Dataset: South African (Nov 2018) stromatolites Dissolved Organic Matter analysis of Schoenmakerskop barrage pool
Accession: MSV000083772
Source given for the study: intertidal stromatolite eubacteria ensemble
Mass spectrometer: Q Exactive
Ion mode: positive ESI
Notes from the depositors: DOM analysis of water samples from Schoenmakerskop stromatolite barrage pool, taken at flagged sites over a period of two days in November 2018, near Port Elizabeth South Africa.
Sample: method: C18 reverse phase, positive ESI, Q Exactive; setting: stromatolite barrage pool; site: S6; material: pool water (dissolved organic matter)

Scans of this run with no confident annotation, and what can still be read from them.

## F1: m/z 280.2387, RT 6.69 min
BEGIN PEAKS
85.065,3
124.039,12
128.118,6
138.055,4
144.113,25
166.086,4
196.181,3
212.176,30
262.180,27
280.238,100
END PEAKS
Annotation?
Best ion formula, uncertain: C16H30N3O+. This spectrum alone may not be enough to confirm it. Estimated probability 0.69.

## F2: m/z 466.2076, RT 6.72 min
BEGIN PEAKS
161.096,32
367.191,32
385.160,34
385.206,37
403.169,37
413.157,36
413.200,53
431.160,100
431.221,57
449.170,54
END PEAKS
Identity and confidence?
Best ion formula, uncertain: C23H32NO9+. Estimated probability 0.56.

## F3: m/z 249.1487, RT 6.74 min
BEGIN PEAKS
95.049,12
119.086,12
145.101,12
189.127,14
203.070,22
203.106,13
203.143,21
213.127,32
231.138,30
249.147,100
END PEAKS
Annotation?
Ion C15H21O3+, likely [M+H]+ of C15H20O3; structure open. Estimated probability 0.78.
